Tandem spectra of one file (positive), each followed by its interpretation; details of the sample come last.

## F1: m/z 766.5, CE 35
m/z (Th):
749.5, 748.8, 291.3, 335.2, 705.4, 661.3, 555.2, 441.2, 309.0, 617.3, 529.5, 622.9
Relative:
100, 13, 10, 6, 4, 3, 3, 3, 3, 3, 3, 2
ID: Tentative composition C39H76NO13+. This spectrum alone may not be enough to confirm it. tR 5677 s.

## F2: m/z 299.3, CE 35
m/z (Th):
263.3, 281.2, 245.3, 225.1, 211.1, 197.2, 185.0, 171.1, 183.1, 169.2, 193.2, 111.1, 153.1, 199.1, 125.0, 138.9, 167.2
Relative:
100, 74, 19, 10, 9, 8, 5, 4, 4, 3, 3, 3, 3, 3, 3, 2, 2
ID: Tentative composition C18H35O3+. This spectrum alone may not be enough to confirm it. tR 5402 s.

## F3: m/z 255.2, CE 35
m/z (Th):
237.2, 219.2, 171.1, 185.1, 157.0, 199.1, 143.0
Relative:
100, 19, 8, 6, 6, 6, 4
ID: Tentative composition C16H31O2+. This spectrum alone may not be enough to confirm it. tR 5490 s.

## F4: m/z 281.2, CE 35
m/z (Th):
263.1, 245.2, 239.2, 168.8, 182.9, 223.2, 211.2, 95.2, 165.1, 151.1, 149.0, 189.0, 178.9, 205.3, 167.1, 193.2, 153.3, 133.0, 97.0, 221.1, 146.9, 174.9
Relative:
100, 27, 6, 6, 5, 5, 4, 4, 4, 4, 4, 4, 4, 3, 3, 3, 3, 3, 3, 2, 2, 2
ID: Tentative composition C18H33O2+. This spectrum alone may not be enough to confirm it. tR 5491 s.

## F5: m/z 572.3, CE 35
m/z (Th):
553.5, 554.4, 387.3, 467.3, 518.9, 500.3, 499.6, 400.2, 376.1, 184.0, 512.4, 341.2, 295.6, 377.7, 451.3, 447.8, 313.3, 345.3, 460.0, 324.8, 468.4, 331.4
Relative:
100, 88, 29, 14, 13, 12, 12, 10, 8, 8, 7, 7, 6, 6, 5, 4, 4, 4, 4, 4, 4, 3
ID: Tentative composition C28H47NO9P+. This spectrum alone may not be enough to confirm it. tR 5447 s.

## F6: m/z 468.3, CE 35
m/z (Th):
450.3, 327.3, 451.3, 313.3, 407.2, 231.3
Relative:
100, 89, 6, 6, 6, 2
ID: Tentative composition C22H47NO7P+. This spectrum alone may not be enough to confirm it. tR 5405 s.

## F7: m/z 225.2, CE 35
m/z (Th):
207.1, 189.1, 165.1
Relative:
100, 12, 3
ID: Tentative composition C14H25O2+. This spectrum alone may not be enough to confirm it. tR 5424 s.

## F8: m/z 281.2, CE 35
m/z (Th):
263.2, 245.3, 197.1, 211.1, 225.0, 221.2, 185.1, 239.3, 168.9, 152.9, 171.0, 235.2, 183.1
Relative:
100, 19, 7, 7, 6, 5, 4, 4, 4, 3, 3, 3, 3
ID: Tentative composition C18H33O2+. This spectrum alone may not be enough to confirm it. tR 5379 s.

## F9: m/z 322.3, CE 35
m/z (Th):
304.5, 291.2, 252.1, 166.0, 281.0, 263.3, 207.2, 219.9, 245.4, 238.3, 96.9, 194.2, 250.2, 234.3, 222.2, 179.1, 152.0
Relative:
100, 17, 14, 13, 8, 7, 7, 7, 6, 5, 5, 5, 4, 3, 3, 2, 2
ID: Tentative composition C20H36NO2+. This spectrum alone may not be enough to confirm it. tR 5441 s.

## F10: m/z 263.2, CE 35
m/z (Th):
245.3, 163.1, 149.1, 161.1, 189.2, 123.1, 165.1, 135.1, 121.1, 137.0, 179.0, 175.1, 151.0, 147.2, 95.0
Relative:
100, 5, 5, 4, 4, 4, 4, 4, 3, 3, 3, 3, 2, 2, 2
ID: Tentative composition C18H31O+. This spectrum alone may not be enough to confirm it. tR 5427 s.

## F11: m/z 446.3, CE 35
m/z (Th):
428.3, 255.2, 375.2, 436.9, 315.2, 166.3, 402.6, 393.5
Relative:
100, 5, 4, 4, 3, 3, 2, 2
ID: Tentative composition C27H44NO4+. This spectrum alone may not be enough to confirm it. tR 5435 s.

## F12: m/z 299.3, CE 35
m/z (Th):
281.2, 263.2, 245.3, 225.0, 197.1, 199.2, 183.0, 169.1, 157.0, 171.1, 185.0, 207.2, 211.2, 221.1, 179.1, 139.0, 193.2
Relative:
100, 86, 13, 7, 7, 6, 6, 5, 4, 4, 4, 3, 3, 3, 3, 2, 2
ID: Tentative composition C18H35O3+. This spectrum alone may not be enough to confirm it. tR 5453 s.

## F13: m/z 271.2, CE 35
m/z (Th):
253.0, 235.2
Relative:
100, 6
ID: Tentative composition C16H31O3+. This spectrum alone may not be enough to confirm it. tR 5419 s.

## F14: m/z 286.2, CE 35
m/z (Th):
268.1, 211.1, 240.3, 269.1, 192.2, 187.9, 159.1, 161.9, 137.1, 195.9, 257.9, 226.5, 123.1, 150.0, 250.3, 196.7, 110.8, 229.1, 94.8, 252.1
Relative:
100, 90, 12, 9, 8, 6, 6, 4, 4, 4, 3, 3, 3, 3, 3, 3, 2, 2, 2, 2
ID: Tentative composition C16H32NO3+. This spectrum alone may not be enough to confirm it. tR 5452 s.

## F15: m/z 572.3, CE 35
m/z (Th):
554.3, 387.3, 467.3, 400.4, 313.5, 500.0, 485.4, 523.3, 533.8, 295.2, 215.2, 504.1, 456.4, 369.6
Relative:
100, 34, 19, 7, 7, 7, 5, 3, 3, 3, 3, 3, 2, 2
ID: Tentative composition C28H47NO9P+. This spectrum alone may not be enough to confirm it. tR 5401 s.

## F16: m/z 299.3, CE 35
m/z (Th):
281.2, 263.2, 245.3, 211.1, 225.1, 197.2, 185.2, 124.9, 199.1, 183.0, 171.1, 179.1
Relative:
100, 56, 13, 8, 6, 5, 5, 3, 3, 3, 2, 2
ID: Tentative composition C18H35O3+. This spectrum alone may not be enough to confirm it. tR 5500 s.

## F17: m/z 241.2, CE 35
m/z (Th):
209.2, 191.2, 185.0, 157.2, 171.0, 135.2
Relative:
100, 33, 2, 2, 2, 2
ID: Tentative composition C15H29O2+. This spectrum alone may not be enough to confirm it. tR 5656 s.

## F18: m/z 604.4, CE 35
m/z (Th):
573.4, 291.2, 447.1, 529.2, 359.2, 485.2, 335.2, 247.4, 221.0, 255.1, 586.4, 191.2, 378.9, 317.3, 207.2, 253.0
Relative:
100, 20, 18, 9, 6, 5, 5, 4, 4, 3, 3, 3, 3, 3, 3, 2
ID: Tentative composition C32H62NO9+. This spectrum alone may not be enough to confirm it. tR 5686 s.

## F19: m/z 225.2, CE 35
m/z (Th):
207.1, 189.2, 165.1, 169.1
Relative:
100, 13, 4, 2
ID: Tentative composition C14H25O2+. This spectrum alone may not be enough to confirm it. tR 5473 s.

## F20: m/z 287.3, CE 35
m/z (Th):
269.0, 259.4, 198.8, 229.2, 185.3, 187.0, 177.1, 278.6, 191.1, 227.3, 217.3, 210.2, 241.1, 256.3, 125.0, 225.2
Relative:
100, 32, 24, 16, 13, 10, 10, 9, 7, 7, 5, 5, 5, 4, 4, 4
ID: Tentative composition C17H35O3+. This spectrum alone may not be enough to confirm it. tR 5475 s.

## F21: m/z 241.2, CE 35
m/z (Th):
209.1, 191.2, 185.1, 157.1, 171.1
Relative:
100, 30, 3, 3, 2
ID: Tentative composition C15H29O2+. This spectrum alone may not be enough to confirm it. tR 5678 s.

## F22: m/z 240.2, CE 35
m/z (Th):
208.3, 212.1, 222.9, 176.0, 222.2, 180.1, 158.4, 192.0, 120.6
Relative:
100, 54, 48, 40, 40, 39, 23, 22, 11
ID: Tentative composition C14H26NO2+. This spectrum alone may not be enough to confirm it. The spectrum may be mixed. tR 5426 s.

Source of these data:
Listed for the study as a whole: food metagenome, blank sample
Mass spectrometer: LTQ-FT (Thermo Fisher Scientific)
Run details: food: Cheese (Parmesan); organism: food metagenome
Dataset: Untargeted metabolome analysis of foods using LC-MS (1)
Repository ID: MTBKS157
